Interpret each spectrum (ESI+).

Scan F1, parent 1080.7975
115.0754 35 C6H11O2+
117.0911 100 C6H13O2+
157.1226 6 C9H17O2+
159.1379 3
173.1174 3
175.1331 64 C9H19O3+
233.1751 48 C12H25O4+
291.2171 14 C15H31O5+
349.2586 7 C18H37O6+
367.2712 2
407.3004 5 C21H43O7+
465.3411 3
563.5010 8
1080.7869 23 precursor
Ion C54H114NO19+, likely [M+NH4]+ of C54H110O19; structure open. Estimated probability 0.88. Eluted at 11.0 min.
Structure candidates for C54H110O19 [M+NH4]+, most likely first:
CC(O)COC(C)COC(C)COC(C)COC(C)COC(C)COC(C)COC(C)COC(C)COC(C)COC(C)COC(C)COC(C)COC(C)COC(C)COC(C)COC(C)COC(C)CO (46%)
none of these (54%)

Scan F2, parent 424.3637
69.0697 2
71.0853 10 C5H11+
73.0645 2
85.1010 5 C6H13+
87.0438 2
89.0595 100
97.1009 2
133.0858 50
151.0964 4 C6H15O4+
177.1122 7
195.1227 4 C8H19O5+
239.1492 38 C10H23O6+
257.2473 1
407.3379 5
[M+NH4]+ of C22H46O6; probably Laureth-5, CCCCCCCCCCCCOCCOCCOCCOCCOCCO or a near isomer. Estimated probability 0.72. Eluted at 11.0 min.
Structure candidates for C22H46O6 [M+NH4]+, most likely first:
Laureth-5, CCCCCCCCCCCCOCCOCCOCCOCCOCCO (72%)
none of these (28%)

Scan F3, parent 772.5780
87.0437 64 C4H7O2+
89.0594 7 C4H9O2+
97.0645 25 C6H9O+
99.0801 43 C6H11O+
101.0958 6 C6H13O+
115.0751 67 C6H11O2+
117.0907 100 C6H13O2+
133.0858 10
157.1221 15 C9H17O2+
175.1329 48 C9H19O3+
233.1751 36 C12H25O4+
291.2175 11
631.5668 20
772.5797 9 precursor
Tentative composition C39H82NO13+. Another ion of the same compound would help confirm this. Estimated probability 0.67. Eluted at 11.0 min.

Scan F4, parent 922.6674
103.0387 8 C4H7O3+
117.0909 4 C6H13O2+
131.0701 9 C6H11O3+
133.0858 100
175.0965 7 C8H15O4+
177.1121 25 C8H17O4+
219.1226 2
221.1386 8 C10H21O5+
265.1643 4
283.1764 3
309.1914 5 C14H29O7+
353.2165 4
723.4360 28 C32H67O17+
922.6652 21 precursor
Tentative composition C45H96NO17+. Estimated probability 0.61. Eluted at 11.0 min.
Structure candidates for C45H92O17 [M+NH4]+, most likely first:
CCCCCCCCCCCCCOCCOCCOCCOCCOCCOCCOCCOCCOCCOCCOCCOCCOCCOCCOCCOCCO (32%)
none of these (68%)

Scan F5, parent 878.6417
117.0909 4
131.0702 8 C6H11O3+
133.0858 100
175.0965 5 C8H15O4+
177.1121 27 C8H17O4+
221.1385 8 C10H21O5+
265.1648 3
283.1755 4
309.1911 3
353.2169 3
397.2447 3
635.3820 3
679.4103 33 C30H63O16+
878.6382 20 precursor
Tentative composition C43H92NO16+. Estimated probability 0.61. Eluted at 11.0 min.
Structure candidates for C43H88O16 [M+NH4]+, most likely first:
CCCCCCCCCCCCCOCCOCCOCCOCCOCCOCCOCCOCCOCCOCCOCCOCCOCCOCCOCCO (32%)
none of these (68%)

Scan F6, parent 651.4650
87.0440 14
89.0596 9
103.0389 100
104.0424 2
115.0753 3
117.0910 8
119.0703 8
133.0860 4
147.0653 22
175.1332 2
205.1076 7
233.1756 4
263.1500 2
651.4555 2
By mass alone: 147.0653 C6H11O4+, 119.0703 C5H11O3+, 117.0910 C6H13O2+, 103.0389 C4H7O3+, 89.0596 C4H9O2+, 87.0440 C4H7O2+. Eluted at 11.0 min.

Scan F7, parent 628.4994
85.1011 12 C6H13+
87.0439 16 C4H7O2+
89.0596 100 C4H9O2+
103.0388 21 C4H7O3+
117.0909 8 C6H13O2+
131.0702 4 C6H11O3+
133.0858 62
175.0964 3
177.1121 14 C8H17O4+
221.1385 7 C10H21O5+
273.2427 3
327.2010 3
415.2538 22 C18H39O10+
429.2326 3
Tentatively CCCCCCCCCCCCCCOCCOCCOCCOCCOCCOCCOCCOCCOCCO or a related isomer (C32H66O10, [M+NH4]+). Likely class: Organooxygen compounds. Estimated probability 0.63. Eluted at 11.0 min.
Structure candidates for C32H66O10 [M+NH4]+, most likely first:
CCCCCCCCCCCCCCOCCOCCOCCOCCOCCOCCOCCOCCOCCO (63%)
none of these (37%)

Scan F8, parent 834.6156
89.0595 100 C4H9O2+
117.0908 5 C6H13O2+
131.0701 6 C6H11O3+
133.0858 98
175.0965 5 C8H15O4+
177.1121 26 C8H17O4+
221.1385 7 C10H21O5+
265.1647 3
283.1757 3
309.1916 3
327.2023 2
353.2172 3
635.3846 31 C28H59O15+
834.6123 16 precursor
Ion C41H88NO15+, likely [M+NH4]+ of C41H84O15; structure open. A better scan would help confirm this. Estimated probability 0.75. Eluted at 11.0 min.
Structure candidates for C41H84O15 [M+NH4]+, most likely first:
CCCCCCCCCCCCCOCCOCCOCCOCCOCCOCCOCCOCCOCCOCCOCCOCCOCCOCCO (35%)
CC(C)CCCCCCCCCCOCCOCCOCCOCCOCCOCCOCCOCCOCCOCCOCCOCCOCCOCCO (3%)
none of these (62%)

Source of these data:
Organism or sample type: Burkholderia
Acquired on: Orbitrap ID-X
Study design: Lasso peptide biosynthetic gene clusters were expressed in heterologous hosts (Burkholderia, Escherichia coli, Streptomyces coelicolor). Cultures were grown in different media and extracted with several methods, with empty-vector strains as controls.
Sample: extract: XAD resin; method: Orbitrap ID-X LC-MS/MS; medium: M9
Project: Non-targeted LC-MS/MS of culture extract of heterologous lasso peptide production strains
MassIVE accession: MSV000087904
